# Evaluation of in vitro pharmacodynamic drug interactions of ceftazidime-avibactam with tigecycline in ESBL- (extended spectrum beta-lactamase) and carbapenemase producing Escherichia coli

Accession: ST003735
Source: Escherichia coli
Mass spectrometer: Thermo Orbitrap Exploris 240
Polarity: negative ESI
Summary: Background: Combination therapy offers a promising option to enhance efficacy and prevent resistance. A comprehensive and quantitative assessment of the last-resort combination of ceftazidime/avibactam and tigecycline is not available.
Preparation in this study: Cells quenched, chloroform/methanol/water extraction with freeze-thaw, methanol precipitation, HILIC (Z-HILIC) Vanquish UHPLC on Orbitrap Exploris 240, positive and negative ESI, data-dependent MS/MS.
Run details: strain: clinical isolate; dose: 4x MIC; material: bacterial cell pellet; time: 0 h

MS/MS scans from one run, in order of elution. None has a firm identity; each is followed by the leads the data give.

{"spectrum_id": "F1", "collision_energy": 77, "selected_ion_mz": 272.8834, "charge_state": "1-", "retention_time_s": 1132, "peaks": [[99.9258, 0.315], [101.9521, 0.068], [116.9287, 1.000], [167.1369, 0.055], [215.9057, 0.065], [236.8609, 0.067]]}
Reads as inorganic or metal-containing ion. This scan alone may not settle the call. Estimated probability 0.78.

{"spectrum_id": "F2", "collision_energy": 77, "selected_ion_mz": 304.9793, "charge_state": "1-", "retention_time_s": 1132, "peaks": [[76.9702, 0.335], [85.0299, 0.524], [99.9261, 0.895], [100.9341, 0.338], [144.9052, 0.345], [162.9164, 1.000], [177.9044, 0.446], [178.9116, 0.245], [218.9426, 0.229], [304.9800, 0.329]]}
Reads as inorganic or metal-containing ion. Estimated probability 0.80.

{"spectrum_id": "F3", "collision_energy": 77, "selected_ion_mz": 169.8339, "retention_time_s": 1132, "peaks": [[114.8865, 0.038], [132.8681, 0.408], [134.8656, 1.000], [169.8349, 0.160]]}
Reads as inorganic or metal-containing ion. This scan alone may not settle the call. Estimated probability 0.78.

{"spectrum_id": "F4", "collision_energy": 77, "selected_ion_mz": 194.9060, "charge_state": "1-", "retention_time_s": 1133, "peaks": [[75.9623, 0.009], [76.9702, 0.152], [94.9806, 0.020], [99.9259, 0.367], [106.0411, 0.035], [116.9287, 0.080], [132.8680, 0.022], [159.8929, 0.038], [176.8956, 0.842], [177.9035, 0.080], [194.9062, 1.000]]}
Reads as inorganic or metal-containing ion. Estimated probability 0.80.

{"spectrum_id": "F5", "collision_energy": 77, "selected_ion_mz": 186.0788, "charge_state": "1-", "retention_time_s": 1133, "peaks": [[53.0538, 0.395], [65.0147, 0.578, "C3HN2-"], [87.9100, 0.349], [121.0524, 1.000, "C5H5N4- (loss of C4H3N)"]]}
Ion C9H8N5-, likely [M-H]- of C9H9N5; structure open. This scan alone may not settle the call. Estimated probability 0.91.

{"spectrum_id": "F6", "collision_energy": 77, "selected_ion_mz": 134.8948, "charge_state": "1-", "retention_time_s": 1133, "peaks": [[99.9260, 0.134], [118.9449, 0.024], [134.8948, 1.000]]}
Reads as inorganic or metal-containing ion. This scan alone may not settle the call. Estimated probability 0.78. The spectrum may be mixed.

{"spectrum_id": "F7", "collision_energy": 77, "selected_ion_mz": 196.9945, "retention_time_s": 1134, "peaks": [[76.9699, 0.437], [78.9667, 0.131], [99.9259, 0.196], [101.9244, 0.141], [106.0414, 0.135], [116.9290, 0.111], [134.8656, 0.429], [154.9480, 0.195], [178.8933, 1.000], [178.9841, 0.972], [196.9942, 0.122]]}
Reads as inorganic or metal-containing ion. Estimated probability 0.80. The spectrum may be mixed.

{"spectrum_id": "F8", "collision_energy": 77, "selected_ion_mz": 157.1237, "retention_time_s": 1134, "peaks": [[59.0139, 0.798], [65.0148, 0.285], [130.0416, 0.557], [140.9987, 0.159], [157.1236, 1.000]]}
Ion C9H17O2-, likely [M-H]- of C9H18O2; structure open. The spectrum may be mixed.

{"spectrum_id": "F9", "collision_energy": 77, "selected_ion_mz": 265.0750, "charge_state": "1-", "retention_time_s": 1134, "peaks": [[59.0140, 1.000, "C2H3O2-"], [79.9575, 0.162], [96.9603, 0.423, "HO4S-"], [254.7787, 0.115]]}
Tentative composition C10H17O6S-. This scan alone may not settle the call. Estimated probability 0.87.

{"spectrum_id": "F10", "collision_energy": 77, "selected_ion_mz": 145.0522, "charge_state": "1-", "retention_time_s": 1134, "peaks": [[64.0194, 0.136, "C4H2N- (loss of C3H3N3)"], [65.0146, 0.114, "C3HN2- (loss of C4H4N2)"], [77.0146, 0.108, "C4HN2- (loss of C3H4N2)"], [118.0413, 1.000, "C6H4N3- (loss of HCN)"], [145.0526, 0.352, "C7H5N4- (precursor)"]]}
Ion C7H5N4-, likely [M-H]- of C7H6N4; structure open. This scan alone may not settle the call. Estimated probability 0.92.
Structure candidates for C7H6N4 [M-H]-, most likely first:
- 2-[2-(cyanomethyl)-1H-imidazol-5-yl]acetonitrile, N#CCc1cnc(CC#N)[nH]1: 0.10
- other: 0.90

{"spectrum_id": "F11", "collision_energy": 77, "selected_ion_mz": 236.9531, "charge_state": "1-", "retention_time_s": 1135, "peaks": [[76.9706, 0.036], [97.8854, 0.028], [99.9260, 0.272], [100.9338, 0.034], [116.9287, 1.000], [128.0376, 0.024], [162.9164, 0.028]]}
Reads as inorganic or metal-containing ion. This scan alone may not settle the call. Estimated probability 0.78.

{"spectrum_id": "F12", "collision_energy": 77, "selected_ion_mz": 94.9808, "retention_time_s": 1135, "peaks": [[50.0040, 0.037], [59.9674, 0.044], [68.0144, 0.052], [76.9702, 1.000, "CHO2S- (loss of H2O)"], [89.0253, 0.026], [94.9808, 0.400, "CH3O3S- (precursor)"]]}
Ion CH3O3S-, likely [M-H]- of CH4O3S; structure open. This scan alone may not settle the call. Estimated probability 0.78.
Structure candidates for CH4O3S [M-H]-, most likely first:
- Methanesulfonic acid, CS(=O)(=O)O: 0.29
- C=S(=O)(O)O: 0.05
- hydroxymethanesulfinic acid, O=S(O)CO: 0.03
- other: 0.63

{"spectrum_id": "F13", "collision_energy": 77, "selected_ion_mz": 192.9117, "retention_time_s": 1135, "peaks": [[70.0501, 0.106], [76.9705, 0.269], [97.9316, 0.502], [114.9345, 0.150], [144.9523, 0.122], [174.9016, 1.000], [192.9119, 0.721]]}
Reads as inorganic or metal-containing ion. This scan alone may not settle the call. Estimated probability 0.78.

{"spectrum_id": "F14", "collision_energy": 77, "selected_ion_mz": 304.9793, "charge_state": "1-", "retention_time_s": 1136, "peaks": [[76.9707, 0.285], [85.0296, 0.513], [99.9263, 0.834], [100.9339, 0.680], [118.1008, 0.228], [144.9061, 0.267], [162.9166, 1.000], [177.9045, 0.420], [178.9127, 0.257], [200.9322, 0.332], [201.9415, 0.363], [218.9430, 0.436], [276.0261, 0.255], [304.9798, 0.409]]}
Reads as inorganic or metal-containing ion. Estimated probability 0.80.

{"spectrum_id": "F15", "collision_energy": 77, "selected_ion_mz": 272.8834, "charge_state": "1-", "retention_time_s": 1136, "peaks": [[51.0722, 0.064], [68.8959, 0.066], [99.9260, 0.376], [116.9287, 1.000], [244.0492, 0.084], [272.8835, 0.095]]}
Reads as inorganic or metal-containing ion. Estimated probability 0.65.
